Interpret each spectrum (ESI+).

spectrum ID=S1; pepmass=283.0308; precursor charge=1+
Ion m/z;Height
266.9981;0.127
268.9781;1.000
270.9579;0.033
Reads as inorganic or metal-containing ion. (p = 0.80). Retention time: 17.6 min.

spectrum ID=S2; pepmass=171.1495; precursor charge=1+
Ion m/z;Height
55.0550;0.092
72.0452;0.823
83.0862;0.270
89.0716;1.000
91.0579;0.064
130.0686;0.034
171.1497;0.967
Likely formula C9H18N2O ([M+H]+, ion C9H19N2O+). (p = 0.90). Retention time: 17.6 min.
Structure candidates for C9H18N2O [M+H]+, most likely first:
  3-Cyclohexyl-1,1-dimethylurea, CN(C)C(=O)NC1CCCCC1, p=0.14
  not listed, p=0.86
Annotated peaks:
  55.0550 C4H7+
  72.0452 C3H6NO+ (C6H13N lost)
  83.0862 C6H11+ (C3H8N2O lost)
  89.0716 C3H9N2O+ (C6H10 lost)
  171.1497 C9H19N2O+ (precursor)

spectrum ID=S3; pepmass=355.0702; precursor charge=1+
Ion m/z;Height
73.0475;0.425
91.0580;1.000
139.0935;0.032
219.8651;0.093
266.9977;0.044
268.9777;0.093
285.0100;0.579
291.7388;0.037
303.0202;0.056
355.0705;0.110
Reads as siloxane background ion. (p = 0.95). Retention time: 17.7 min.

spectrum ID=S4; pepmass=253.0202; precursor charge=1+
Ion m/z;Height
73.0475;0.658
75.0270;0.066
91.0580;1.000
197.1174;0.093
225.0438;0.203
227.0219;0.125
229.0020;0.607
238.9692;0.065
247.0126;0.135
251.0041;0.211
Probably not a sample metabolite as such: iron adduct ion, FeC7H17O4S+. (p = 0.92). Retention time: 17.7 min.

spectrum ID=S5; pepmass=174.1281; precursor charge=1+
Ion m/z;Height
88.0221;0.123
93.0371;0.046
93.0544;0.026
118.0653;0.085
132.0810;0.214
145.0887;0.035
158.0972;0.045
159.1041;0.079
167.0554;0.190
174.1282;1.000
[M+H]+ of C12H15N, probably 2,2,4-Trimethyl-1,2-dihydroquinoline, CC1=CC(C)(C)Nc2ccccc21. (p = 0.82). Retention time: 17.7 min.
Structure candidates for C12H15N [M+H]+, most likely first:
  2,2,4-Trimethyl-1,2-dihydroquinoline, CC1=CC(C)(C)Nc2ccccc21, p=0.82
  not listed, p=0.18
Annotated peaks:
  118.0653 C8H8N+ (C4H8 lost)
  132.0810 C9H10N+ (C3H6 lost)
  145.0887 C10H11N+•
  158.0972 C11H12N+ (CH4 lost)
  159.1041 C11H13N+•
  174.1282 C12H16N+ (precursor)

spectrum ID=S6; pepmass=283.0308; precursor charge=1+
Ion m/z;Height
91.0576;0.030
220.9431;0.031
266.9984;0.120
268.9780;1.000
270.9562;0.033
Reads as inorganic or metal-containing ion. (p = 0.80). Retention time: 17.7 min.

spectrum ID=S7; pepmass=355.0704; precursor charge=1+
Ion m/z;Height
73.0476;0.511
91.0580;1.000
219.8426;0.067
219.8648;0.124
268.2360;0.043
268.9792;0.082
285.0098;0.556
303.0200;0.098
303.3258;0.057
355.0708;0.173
Reads as siloxane background ion. (p = 0.95). Retention time: 17.7 min.

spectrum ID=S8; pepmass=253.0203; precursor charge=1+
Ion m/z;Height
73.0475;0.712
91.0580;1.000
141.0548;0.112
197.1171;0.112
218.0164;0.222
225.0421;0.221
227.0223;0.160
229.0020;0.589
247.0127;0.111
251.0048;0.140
Probably not a sample metabolite as such: iron adduct ion, FeC7H17O4S+. (p = 0.92). Retention time: 17.8 min.

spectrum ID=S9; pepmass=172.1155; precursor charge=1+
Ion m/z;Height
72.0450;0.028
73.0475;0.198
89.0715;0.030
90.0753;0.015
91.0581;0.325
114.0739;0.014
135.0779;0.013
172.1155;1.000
No confident formula. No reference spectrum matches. Retention time: 17.8 min.

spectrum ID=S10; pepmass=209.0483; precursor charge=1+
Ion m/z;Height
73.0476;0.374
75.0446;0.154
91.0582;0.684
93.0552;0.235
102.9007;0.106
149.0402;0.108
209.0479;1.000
Reads as metal adduct ion. This scan alone may not settle the call. (p = 0.95). Retention time: 17.8 min.

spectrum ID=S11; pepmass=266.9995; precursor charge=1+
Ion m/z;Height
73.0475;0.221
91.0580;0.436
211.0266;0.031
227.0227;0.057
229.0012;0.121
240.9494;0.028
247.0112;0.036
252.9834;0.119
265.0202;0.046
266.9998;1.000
Reads as metal adduct ion. (p = 0.59). Retention time: 17.8 min.

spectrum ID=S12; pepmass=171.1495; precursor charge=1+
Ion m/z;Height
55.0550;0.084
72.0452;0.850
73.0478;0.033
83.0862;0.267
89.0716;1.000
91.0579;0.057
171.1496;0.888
Likely formula C9H18N2O ([M+H]+, ion C9H19N2O+). (p = 0.90). Retention time: 17.8 min.
Structure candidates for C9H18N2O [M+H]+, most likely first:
  3-Cyclohexyl-1,1-dimethylurea, CN(C)C(=O)NC1CCCCC1, p=0.14
  not listed, p=0.86
Annotated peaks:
  55.0550 C4H7+
  72.0452 C3H6NO+ (C6H13N lost)
  83.0862 C6H11+ (C3H8N2O lost)
  89.0716 C3H9N2O+ (C6H10 lost)
  171.1496 C9H19N2O+ (precursor)

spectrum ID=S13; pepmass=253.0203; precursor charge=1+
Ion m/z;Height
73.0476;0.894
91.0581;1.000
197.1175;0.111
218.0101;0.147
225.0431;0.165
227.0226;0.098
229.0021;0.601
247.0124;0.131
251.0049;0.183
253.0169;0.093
Probably not a sample metabolite as such: iron adduct ion, FeC7H17O4S+. (p = 0.92). Retention time: 17.8 min.

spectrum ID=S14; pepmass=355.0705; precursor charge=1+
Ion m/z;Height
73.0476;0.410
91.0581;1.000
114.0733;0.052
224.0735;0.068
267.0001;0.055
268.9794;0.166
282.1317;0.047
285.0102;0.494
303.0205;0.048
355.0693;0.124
Reads as siloxane background ion. (p = 0.95). Retention time: 17.8 min.

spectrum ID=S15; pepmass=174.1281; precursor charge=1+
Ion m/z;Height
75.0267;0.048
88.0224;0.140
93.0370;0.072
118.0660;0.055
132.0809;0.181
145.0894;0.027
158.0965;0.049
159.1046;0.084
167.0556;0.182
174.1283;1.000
[M+H]+ of C12H15N, probably 2,2,4-Trimethyl-1,2-dihydroquinoline, CC1=CC(C)(C)Nc2ccccc21. Retention time: 17.9 min.

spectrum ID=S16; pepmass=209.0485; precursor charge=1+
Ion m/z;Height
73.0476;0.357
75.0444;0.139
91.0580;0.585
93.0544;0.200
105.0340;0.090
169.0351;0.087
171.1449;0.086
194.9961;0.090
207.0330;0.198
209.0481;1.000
Reads as metal adduct ion. (p = 0.97). Retention time: 17.9 min.

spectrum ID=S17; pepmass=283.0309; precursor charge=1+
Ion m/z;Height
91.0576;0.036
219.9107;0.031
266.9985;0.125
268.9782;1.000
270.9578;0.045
Reads as inorganic or metal-containing ion. (p = 0.80). Retention time: 17.9 min.

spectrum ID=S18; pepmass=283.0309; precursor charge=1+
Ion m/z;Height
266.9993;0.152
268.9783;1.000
Reads as inorganic or metal-containing ion. (p = 0.80). Retention time: 18.0 min.

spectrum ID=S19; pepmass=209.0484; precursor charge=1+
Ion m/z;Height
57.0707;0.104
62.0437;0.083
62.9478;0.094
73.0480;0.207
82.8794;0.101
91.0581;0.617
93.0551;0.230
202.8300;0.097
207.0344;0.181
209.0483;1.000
Reads as siloxane background ion. This scan alone may not settle the call. (p = 0.93). Retention time: 18.0 min.

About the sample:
MS platform: Q Exactive HF
This injection: run type: standard
Project: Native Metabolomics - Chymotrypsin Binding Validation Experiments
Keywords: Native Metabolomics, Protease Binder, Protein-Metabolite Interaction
